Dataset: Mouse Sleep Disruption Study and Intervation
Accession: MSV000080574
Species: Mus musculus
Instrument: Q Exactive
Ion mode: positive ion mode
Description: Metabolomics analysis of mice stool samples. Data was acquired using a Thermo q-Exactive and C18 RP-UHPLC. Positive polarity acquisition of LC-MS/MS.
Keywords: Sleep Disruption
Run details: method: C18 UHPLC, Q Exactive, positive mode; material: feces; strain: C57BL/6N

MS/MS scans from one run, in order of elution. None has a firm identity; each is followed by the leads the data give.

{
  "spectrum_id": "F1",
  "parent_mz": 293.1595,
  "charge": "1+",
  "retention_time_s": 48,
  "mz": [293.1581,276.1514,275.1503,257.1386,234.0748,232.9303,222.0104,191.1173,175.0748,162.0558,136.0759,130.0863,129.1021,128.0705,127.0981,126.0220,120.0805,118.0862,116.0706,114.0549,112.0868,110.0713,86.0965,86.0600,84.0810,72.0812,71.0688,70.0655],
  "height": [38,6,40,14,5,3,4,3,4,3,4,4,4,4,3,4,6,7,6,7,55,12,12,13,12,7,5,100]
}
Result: Precursor loses H2O to 275.1503, 2 H2O to 257.1386. By mass alone: 118.0862 C5H12NO2+, 86.0965 C5H12N+, 86.0600 C4H8NO+, 84.0810 C5H10N+, 70.0655 C4H8N+. Formula candidates: C14H21N4O3+ 0.74. Top candidate: [M+H]+ of C14H20N4O3. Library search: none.

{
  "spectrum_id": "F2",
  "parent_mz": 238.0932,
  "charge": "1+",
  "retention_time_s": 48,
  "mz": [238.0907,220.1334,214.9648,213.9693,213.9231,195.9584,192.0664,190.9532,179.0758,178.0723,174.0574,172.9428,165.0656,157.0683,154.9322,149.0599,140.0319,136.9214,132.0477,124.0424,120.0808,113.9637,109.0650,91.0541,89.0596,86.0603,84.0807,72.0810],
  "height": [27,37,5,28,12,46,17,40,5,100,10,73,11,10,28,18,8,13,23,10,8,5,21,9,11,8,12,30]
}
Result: Precursor loses C2H4O2 to 178.0723. Tentative composition C9H12N5O3+. This scan alone may not settle the call. Some main peaks are unassigned, so the spectrum may be mixed.

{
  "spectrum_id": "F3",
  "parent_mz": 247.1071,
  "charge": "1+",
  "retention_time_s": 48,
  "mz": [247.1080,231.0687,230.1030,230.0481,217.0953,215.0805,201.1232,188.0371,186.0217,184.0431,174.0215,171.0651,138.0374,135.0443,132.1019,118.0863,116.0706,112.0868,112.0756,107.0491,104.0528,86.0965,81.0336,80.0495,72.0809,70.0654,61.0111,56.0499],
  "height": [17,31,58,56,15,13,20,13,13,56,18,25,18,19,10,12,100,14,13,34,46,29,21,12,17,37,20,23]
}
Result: Precursor loses CH4O to 215.0805. Likely formula C13H14N2O3 ([M+H]+, ion C13H15N2O3+).

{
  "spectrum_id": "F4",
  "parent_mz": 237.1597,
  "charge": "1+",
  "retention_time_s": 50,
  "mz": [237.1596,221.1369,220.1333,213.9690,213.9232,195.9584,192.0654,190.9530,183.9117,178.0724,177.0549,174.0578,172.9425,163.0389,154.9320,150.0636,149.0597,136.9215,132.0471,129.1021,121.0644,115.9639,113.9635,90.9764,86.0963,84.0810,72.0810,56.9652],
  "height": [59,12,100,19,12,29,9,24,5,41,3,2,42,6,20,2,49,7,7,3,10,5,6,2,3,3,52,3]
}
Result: Precursor loses NH3 to 220.1333. Likely formula C13H20N2O2 ([M+H]+, ion C13H21N2O2+).
Candidates for C13H20N2O2 [M+H]+, with the chance of each: N-(4-aminobutyl)-3-(4-hydroxyphenyl)propanimidic acid, NCCCCNC(=O)CCc1ccc(O)cc1 (17%); N-(4-aminobutyl)-3-(2-hydroxyphenyl)propanamide, NCCCCNC(=O)CCc1ccccc1O (15%); other (68%)

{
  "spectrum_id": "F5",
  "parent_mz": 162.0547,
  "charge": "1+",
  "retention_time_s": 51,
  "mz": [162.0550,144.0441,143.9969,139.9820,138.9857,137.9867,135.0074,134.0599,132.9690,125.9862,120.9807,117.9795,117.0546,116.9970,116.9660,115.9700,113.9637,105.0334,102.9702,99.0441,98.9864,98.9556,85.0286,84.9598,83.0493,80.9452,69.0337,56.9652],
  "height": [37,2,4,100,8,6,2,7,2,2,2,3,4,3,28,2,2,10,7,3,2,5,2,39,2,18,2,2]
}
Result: Reads as magnesium adduct ion (MgC3H12N3OS+).

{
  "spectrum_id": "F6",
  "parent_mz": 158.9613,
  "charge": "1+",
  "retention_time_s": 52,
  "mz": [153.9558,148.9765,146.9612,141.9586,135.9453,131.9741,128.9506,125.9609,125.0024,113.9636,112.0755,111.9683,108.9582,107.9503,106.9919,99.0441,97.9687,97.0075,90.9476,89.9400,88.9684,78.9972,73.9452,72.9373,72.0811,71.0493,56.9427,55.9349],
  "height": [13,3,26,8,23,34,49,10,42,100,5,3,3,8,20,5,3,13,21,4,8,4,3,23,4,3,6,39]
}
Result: Likely inorganic or metal-containing ion.

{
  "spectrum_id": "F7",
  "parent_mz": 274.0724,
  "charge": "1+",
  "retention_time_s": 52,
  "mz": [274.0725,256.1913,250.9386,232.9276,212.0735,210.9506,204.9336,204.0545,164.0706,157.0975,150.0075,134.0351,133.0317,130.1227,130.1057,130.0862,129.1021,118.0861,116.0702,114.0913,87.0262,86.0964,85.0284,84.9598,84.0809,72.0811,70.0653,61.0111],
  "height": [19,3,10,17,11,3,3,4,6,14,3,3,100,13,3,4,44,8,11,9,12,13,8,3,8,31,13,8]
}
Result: By mass alone: 118.0861 C5H12NO2+, 116.0702 C5H10NO2+, 86.0964 C5H12N+, 72.0811 C4H10N+, 70.0653 C4H8N+. Formula: undetermined. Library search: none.

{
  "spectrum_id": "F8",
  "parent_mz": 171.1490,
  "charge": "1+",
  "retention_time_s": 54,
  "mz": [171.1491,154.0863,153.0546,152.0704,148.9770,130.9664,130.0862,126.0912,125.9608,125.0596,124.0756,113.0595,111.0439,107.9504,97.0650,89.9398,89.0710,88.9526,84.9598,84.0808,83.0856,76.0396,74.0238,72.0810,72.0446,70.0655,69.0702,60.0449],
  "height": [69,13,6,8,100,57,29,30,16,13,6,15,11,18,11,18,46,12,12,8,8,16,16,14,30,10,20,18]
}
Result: Precursor loses C2H7N to 126.0912. Fragments: 126.0912 C7H12NO+, 89.0710 C3H9N2O+, 72.0810 C4H10N+, 72.0446 C3H6NO+, 69.0702 C5H9+, 60.0449 C2H6NO+. Tentative composition C9H19N2O+. Some main peaks are unassigned, so the spectrum may be mixed.

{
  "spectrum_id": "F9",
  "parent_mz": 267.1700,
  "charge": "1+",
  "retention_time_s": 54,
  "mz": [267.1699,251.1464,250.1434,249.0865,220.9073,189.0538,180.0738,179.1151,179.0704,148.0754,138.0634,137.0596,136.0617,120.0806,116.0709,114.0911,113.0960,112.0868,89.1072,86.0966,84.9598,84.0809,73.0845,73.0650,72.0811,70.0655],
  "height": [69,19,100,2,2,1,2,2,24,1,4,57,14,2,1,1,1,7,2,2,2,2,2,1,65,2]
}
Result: Precursor loses NH3 to 250.1434. Fragments: 250.1434 C14H20NO3+, 137.0596 C8H9O2+, 72.0811 C4H10N+. [M+H]+ of C14H22N2O3, probably COc1cc(CCC(=O)NCCCCN)ccc1O. Likely class: Phenols.
Candidates for C14H22N2O3 [M+H]+, with the chance of each: COc1cc(CCC(=O)NCCCCN)ccc1O (75%); other (25%)

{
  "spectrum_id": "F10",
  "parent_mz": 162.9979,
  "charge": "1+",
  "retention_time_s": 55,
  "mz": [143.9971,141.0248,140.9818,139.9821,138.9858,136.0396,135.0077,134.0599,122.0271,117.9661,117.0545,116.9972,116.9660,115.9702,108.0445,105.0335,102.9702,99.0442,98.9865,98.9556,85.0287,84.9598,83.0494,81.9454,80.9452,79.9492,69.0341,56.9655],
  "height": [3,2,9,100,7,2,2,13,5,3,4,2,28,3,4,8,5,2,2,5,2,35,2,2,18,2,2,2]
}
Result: Likely inorganic or metal-containing ion. This scan alone may not settle the call.

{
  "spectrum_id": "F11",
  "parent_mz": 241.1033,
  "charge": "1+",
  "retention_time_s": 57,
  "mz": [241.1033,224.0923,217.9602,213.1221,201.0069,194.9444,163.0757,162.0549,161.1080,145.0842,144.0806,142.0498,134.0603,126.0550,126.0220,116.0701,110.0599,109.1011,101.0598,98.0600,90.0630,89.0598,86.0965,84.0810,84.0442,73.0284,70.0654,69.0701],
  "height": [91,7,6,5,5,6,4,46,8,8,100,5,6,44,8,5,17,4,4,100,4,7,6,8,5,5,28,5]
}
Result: By mass alone: 89.0598 C4H9O2+, 73.0284 C3H5O2+. Formula: undetermined. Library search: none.

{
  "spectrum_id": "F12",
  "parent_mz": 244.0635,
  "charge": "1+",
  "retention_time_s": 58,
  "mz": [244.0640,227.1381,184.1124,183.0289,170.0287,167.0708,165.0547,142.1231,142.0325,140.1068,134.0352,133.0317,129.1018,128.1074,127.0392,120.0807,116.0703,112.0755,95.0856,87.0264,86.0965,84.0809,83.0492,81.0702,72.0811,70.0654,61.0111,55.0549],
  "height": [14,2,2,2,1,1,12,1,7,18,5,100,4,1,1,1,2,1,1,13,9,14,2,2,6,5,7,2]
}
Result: Formula candidates: C10H14NO4S+ 0.79. Top candidate: [M+H]+ of C10H13NO4S. Under C10H14NO4S+: main product ions: 140.1068 C8H14NO+, 133.0317 C5H9O2S+, 84.0809 C5H10N+. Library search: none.

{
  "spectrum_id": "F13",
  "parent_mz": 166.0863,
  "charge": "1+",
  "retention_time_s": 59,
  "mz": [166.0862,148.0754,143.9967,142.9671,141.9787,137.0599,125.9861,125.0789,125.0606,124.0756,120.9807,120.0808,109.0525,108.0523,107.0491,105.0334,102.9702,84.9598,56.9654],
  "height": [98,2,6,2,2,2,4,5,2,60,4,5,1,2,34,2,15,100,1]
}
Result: Precursor loses C2H2O to 124.0756. Ion formula C9H12NO2+; adduct and structure open. This scan alone may not settle the call.

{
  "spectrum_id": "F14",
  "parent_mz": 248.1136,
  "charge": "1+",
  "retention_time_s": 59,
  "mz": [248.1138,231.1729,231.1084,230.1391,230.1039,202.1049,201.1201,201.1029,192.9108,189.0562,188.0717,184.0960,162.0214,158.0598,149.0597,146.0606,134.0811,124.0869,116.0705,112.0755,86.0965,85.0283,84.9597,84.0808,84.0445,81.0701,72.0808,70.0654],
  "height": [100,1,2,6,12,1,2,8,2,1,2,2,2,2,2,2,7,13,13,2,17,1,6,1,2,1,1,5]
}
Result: Precursor loses H2O to 230.1039. Tentative composition C11H14N5O2+. This scan alone may not settle the call.

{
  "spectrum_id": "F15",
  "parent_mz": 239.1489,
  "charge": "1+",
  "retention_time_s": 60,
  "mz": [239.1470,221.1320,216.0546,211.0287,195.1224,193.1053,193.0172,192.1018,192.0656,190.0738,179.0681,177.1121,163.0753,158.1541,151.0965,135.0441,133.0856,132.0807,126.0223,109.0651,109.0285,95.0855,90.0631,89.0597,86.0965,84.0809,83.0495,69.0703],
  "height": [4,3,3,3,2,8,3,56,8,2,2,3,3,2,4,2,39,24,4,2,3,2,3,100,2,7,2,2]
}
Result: [M+H]+ of C10H22O6, probably pentaethylene glycol, OCCOCCOCCOCCOCCO. Likely class: Organooxygen compounds.
Candidates for C10H22O6 [M+H]+, with the chance of each: pentaethylene glycol, OCCOCCOCCOCCOCCO (74%); other (26%)

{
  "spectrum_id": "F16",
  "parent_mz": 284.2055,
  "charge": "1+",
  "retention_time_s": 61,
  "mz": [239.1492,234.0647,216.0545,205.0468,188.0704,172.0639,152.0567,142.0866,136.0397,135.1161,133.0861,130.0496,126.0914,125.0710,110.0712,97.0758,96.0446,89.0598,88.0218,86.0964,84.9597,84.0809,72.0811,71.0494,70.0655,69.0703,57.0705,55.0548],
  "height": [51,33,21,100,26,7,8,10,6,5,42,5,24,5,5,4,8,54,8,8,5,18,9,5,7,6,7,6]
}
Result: Ion formula C12H30NO6+; adduct and structure open. This scan alone may not settle the call.

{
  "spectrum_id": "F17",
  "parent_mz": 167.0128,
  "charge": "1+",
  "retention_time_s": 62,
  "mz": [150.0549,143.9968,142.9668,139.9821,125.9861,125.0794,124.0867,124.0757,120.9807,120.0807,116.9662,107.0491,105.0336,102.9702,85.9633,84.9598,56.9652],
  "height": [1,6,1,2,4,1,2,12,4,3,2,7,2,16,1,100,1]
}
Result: Reads as calcium adduct ion (CaC5H7N2O2+).

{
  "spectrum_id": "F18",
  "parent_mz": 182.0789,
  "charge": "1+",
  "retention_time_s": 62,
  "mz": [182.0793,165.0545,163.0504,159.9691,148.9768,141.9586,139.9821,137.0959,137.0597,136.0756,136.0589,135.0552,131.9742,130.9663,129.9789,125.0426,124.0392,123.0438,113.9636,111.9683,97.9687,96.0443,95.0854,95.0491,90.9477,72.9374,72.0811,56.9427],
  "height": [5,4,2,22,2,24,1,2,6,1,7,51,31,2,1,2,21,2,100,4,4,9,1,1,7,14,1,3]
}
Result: Ion formula C7H13NNaO3+; adduct and structure open. This ion alone may not settle the call. Some main peaks are unassigned, so the spectrum may be mixed.

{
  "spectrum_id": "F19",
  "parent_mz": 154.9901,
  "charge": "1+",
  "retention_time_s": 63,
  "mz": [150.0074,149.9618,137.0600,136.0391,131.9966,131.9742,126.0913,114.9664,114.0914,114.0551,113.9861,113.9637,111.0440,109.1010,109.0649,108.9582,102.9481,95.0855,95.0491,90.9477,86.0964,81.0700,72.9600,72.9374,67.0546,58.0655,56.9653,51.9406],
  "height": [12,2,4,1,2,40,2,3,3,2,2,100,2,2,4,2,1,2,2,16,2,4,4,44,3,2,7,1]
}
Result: Likely inorganic or metal-containing ion.
